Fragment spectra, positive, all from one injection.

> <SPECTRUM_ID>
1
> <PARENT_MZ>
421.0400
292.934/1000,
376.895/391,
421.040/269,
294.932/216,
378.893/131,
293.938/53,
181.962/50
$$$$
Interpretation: Reads as inorganic or metal-containing ion. (p = 0.65).

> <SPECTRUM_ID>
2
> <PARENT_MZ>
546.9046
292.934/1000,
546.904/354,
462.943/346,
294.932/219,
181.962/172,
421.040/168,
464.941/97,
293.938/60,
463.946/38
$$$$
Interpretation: Reads as inorganic or metal-containing ion. (p = 0.65).

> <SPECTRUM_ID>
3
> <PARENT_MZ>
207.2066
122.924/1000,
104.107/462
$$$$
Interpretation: Ion formula probably C10H27N2O2+. Much of the strong signal is not assigned to this ion. CE 53.

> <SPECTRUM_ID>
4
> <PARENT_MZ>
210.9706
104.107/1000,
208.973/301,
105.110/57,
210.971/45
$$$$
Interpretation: Reads as inorganic or metal-containing ion. A better scan would help confirm this. (p = 0.78).

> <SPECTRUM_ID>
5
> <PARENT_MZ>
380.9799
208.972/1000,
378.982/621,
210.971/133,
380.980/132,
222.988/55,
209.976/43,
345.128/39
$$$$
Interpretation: Reads as inorganic or metal-containing ion. (p = 0.65).

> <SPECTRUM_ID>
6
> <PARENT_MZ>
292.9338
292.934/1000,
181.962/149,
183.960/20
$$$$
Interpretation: Reads as inorganic or metal-containing ion. A better scan would help confirm this. (p = 0.78).

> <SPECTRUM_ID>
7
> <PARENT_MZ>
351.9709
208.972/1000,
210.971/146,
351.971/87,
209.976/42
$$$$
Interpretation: Reads as inorganic or metal-containing ion. A better scan would help confirm this. (p = 0.78).

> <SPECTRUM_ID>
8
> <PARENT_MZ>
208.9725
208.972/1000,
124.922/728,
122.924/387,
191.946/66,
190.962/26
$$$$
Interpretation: Reads as inorganic or metal-containing ion. (p = 0.80). CE 53.

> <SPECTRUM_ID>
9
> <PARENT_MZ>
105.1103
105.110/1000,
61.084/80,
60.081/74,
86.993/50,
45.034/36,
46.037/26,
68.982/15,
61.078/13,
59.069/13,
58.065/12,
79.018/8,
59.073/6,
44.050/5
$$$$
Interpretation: Ion formula C5H14NO+; adduct and structure open. The selected precursor is its M+1 isotope peak. CE 53.

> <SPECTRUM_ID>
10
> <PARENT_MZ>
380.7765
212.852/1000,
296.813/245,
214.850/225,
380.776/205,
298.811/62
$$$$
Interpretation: Reads as inorganic or metal-containing ion. (p = 0.65).

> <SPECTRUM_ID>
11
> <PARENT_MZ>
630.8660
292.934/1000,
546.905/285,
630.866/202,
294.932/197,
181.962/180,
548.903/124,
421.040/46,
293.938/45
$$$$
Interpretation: Reads as inorganic or metal-containing ion. (p = 0.65).

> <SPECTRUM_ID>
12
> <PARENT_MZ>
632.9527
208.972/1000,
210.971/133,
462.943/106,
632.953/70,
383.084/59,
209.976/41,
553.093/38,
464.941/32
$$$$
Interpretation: Reads as inorganic or metal-containing ion. (p = 0.65).

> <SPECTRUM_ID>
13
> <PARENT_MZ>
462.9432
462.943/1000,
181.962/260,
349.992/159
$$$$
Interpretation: Reads as inorganic or metal-containing ion. A better scan would help confirm this. (p = 0.78).

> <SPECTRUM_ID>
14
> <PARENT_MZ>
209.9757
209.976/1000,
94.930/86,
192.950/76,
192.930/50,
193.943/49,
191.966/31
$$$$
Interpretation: Reads as inorganic or metal-containing ion. (p = 0.65). CE 53.

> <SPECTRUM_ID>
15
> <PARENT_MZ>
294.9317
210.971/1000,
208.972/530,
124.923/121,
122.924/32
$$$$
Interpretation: Reads as inorganic or metal-containing ion. (p = 0.80). CE 53.
